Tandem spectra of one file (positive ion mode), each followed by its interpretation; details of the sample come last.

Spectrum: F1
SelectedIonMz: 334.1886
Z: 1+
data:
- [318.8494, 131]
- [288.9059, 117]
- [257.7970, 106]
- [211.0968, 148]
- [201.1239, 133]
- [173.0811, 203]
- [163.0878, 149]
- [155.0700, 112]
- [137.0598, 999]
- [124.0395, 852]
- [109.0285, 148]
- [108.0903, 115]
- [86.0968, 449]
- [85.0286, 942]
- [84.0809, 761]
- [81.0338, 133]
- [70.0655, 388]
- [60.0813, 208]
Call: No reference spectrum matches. Formula: undetermined. Low-mass fragments fit 155.0700 C8H11O3+, 124.0395 C6H6NO2+, 109.0285 C6H5O2+, 86.0968 C5H12N+, 85.0286 C4H5O2+, 84.0809 C5H10N+, 81.0338 C5H5O+, 70.0655 C4H8N+, 60.0813 C3H10N+. Often a marker: 86.0968 (leucine or isoleucine immonium), 85.0286 (the acylcarnitine marker), 84.0809 (lysine or pipecolate immonium); isomers are possible. Observed at 36 s.

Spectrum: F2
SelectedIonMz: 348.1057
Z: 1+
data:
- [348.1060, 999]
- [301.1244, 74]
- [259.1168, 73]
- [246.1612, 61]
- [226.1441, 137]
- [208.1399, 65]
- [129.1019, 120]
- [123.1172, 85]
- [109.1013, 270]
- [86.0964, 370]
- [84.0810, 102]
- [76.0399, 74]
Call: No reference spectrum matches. Formula: undetermined. Low-mass fragments fit 123.1172 C9H15+, 109.1013 C8H13+, 86.0964 C5H12N+, 84.0810 C5H10N+, 76.0399 C2H6NO2+. Often a marker: 86.0964 (leucine or isoleucine immonium), 84.0810 (lysine or pipecolate immonium); isomers are possible. Observed at 123 s.

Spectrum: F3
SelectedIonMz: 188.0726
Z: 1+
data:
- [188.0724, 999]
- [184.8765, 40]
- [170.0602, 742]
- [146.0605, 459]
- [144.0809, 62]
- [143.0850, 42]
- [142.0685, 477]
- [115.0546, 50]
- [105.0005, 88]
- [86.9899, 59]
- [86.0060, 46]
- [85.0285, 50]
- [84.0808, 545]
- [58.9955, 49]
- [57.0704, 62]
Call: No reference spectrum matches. Formula: undetermined. Losses from the precursor: CH2O2 to 142.0685. Low-mass fragments fit 144.0809 C10H10N+, 115.0546 C9H7+, 85.0285 C4H5O2+, 84.0808 C5H10N+, 57.0704 C4H9+. Often a marker: 84.0808 (lysine or pipecolate immonium); isomers are possible. Observed at 90 s.

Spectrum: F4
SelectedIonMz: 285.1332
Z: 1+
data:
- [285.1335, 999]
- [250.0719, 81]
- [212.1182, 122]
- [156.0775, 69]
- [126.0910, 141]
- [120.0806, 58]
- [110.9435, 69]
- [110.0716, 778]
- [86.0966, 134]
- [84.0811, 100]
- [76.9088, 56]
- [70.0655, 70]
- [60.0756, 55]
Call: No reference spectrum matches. Ranked ion formulas (unconfirmed): C15H17N4O2+ 0.16. Low-mass fragments fit 120.0806 C8H10N+, 110.0716 C5H8N3+, 86.0966 C5H12N+, 84.0811 C5H10N+, 70.0655 C4H8N+. Often a marker: 110.0716 (histidine immonium), 86.0966 (leucine or isoleucine immonium); isomers are possible. Observed at 45 s.

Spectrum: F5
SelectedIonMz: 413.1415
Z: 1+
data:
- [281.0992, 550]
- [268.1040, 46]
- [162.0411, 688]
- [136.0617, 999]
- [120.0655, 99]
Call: [M+H]+ of C15H20N6O8, probably N6-Threonylcarbamoyladenosine, CC(O)C(NC(=O)Nc1ncnc2c1ncn2C1OC(CO)C(O)C1O)C(=O)O. Likely class: Purine nucleosides. Observed at 120 s.
Assigned peaks: 120.0655 C4H10NO3+ (*NC(C(=O)O)C(C)O) | 136.0617 C5H6N5+ protonated adenine | 162.0411 C6H4N5O+ | 268.1040 C10H14N5O4+ (*Nc1ncnc2c1ncn2C1OC(CO)C(O)C1O) | 281.0992 C10H13N6O4+ (*n1cnc2c(NC(=O)NC(C(=O)O)C(C)O)ncnc21)
Ranked candidates for C15H20N6O8 [M+H]+: 76% N6-Threonylcarbamoyladenosine, CC(O)C(NC(=O)Nc1ncnc2c1ncn2C1OC(CO)C(O)C1O)C(=O)O | 24% none of these

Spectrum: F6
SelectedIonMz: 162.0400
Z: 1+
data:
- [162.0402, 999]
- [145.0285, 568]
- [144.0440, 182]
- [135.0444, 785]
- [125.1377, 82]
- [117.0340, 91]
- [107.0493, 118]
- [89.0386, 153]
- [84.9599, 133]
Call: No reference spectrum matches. Formula: undetermined. Observed at 50 s.

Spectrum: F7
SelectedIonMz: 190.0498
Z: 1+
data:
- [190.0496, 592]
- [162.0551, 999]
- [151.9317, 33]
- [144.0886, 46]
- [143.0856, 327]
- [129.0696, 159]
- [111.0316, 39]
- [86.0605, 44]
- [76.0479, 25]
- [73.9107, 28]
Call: Tentatively Kynurenic acid, O=C(O)c1cc(=O)c2ccccc2[nH]1 (C10H7NO3, [M+H]+). Observed at 79 s.
Assigned peaks: 162.0551 C9H8NO2+ | 190.0496 precursor
Ranked candidates for C10H7NO3 [M+H]+: 55% Kynurenic acid, O=C(O)c1cc(=O)c2ccccc2[nH]1 | 7% (8-hydroxyquinolin-2-yl) formate, O=COc1ccc2cccc(O)c2n1 | 5% 4-acetyl-1,3-benzoxazole-2-carbaldehyde, CC(=O)c1cccc2oc(C=O)nc12 | 33% none of these

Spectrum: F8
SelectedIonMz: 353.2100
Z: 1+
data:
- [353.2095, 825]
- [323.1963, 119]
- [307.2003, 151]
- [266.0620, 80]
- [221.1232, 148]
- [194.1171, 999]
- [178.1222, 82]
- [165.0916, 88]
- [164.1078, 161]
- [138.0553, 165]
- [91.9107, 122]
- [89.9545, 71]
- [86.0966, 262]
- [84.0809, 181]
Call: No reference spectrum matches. Formula: undetermined. Low-mass fragments fit 165.0916 C10H13O2+, 164.1078 C10H14NO+, 138.0553 C7H8NO2+, 86.0966 C5H12N+, 84.0809 C5H10N+. Often a marker: 86.0966 (leucine or isoleucine immonium), 84.0809 (lysine or pipecolate immonium); isomers are possible. Observed at 125 s.

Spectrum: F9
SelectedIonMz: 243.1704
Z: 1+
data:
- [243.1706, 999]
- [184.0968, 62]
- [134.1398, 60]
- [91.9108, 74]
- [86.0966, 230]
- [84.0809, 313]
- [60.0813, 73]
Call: Likely formula C12H22N2O3 ([M+H]+, ion C12H23N2O3+). Likely class: Carboxylic acids and derivatives. Observed at 51 s.
Assigned peaks: 60.0813 C3H10N+ | 84.0809 C5H10N+ | 86.0966 C5H12N+ | 184.0968 C9H14NO3+ | 243.1706 precursor

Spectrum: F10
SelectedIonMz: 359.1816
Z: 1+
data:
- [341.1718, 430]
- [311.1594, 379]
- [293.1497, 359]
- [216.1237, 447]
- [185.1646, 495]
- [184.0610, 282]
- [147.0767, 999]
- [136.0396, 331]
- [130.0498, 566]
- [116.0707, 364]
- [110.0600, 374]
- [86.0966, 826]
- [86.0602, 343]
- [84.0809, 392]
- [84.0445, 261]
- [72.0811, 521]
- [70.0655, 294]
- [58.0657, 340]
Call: Tentative composition C16H27N2O7+. Another ion of the same compound would help confirm this. Observed at 35 s.
Assigned peaks: 58.0657 C3H8N+ | 70.0655 C4H8N+ | 72.0811 C4H10N+ | 84.0445 C4H6NO+ | 84.0809 C5H10N+ | 86.0602 C4H8NO+ | 86.0966 C5H12N+ | 110.0600 C6H8NO+ | 116.0707 C5H10NO2+ | 130.0498 C5H8NO3+ | 136.0396 C7H6NO2+ | 147.0767 C5H11N2O3+ | 184.0610 C8H10NO4+ | 185.1646 C10H21N2O+ | 216.1237 C10H18NO4+ | 293.1497 C15H21N2O4+ | 311.1594 C15H23N2O5+ | 341.1718 C16H25N2O6+

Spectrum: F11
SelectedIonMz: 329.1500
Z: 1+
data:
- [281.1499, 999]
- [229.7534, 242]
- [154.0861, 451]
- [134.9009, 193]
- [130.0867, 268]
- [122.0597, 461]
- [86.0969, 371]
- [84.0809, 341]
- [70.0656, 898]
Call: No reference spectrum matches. Ranked ion formulas (unconfirmed): C18H21N2O4+ 0.41. Low-mass fragments fit 154.0861 C8H12NO2+, 130.0867 C6H12NO2+, 86.0969 C5H12N+, 84.0809 C5H10N+, 70.0656 C4H8N+. Often a marker: 86.0969 (leucine or isoleucine immonium), 84.0809 (lysine or pipecolate immonium), 70.0656 (proline immonium); isomers are possible. Observed at 44 s.

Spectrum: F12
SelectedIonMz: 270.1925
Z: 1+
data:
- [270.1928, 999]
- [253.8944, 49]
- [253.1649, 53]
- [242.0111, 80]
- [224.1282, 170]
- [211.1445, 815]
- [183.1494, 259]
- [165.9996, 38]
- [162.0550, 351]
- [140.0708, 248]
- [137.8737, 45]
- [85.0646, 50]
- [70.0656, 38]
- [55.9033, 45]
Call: Likely formula C12H23N5O2 ([M+H]+, ion C12H24N5O2+). Likely class: Carboxylic acids and derivatives. Observed at 59 s.
Assigned peaks: 70.0656 C4H8N+ | 85.0646 C5H9O+ | 140.0708 C7H10NO2+ | 183.1494 C10H19N2O+ | 211.1445 C11H19N2O2+ | 253.1649 C12H21N4O2+ | 270.1928 precursor
Ranked candidates for C12H23N5O2 [M+H]+: 45% cyclo(L-Leu-Arg), CC(C)CC1NC(=O)C(CCCNC(=N)N)NC1=O | 4% CCC(C)C1NC(=O)C(CCCNC(=N)N)NC1=O (in silico) | 51% none of these

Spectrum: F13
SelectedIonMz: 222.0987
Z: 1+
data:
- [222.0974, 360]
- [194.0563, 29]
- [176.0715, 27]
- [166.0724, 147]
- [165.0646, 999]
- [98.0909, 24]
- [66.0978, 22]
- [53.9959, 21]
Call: Likely formula C9H11N5O2 ([M+H]+, ion C9H12N5O2+). Likely class: Pteridines and derivatives. Observed at 78 s.
Assigned peaks: 165.0646 C6H7N5O+• | 166.0724 C6H8N5O+ | 222.0974 precursor
Ranked candidates: 30% Isosepiapterin, CCC(=O)C1=Nc2c([nH]c(N)nc2=O)NC1 as [M+H]+ | 12% Dihydrobiopterin, CC(O)C(O)C1=Nc2c([nH]c(N)nc2=O)NC1 as [M+H-H2O]+ | 58% none of these

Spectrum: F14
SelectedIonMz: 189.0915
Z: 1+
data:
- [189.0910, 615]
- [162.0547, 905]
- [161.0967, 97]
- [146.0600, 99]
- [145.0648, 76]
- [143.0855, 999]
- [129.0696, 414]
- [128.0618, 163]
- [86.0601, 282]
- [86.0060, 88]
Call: Tentative composition C12H13O2+. This scan alone may not settle the call. Observed at 78 s.
Assigned peaks: 128.0618 C10H8+• | 129.0696 C10H9+ | 143.0855 C11H11+ | 145.0648 C10H9O+ | 161.0967 C11H13O+ | 189.0910 precursor

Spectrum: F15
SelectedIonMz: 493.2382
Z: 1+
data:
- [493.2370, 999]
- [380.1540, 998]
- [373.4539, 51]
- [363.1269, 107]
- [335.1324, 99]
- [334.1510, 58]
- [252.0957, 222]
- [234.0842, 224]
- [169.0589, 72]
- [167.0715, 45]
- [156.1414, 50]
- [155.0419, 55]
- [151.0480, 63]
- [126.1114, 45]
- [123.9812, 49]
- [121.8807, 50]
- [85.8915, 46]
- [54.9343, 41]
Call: Likely formula C20H34N6O7 ([M+Na]+, ion C20H34N6NaO7+). Observed at 121 s.
Assigned peaks: 151.0480 C5H8N2NaO2+ | 169.0589 C5H10N2NaO3+ | 252.0957 C9H15N3NaO4+ | 334.1510 C15H20N5O4+ | 363.1269 C14H20N4NaO6+ | 380.1540 C14H23N5NaO6+ | 493.2370 precursor
Ranked candidates for C20H34N6O7 [M+Na]+: 10% CCC(C)C(NC(=O)C(CCC(N)=O)NC(=O)C1CCCN1C(=O)C(N)CC(N)=O)C(=O)O (in silico) | 90% none of these

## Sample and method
Species: Mus musculus
Mass spectrometer: Q Exactive
Strain: C57BL/6N
Setting: normal light:dark cycle
Latitude and longitude as deposited: 40.10 N, 107.25 W
Material: feces
Treatment: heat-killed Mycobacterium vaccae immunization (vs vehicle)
Social defeat: SD
Time: day 62
Method: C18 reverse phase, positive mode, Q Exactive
Project: ONR Primary - Stool
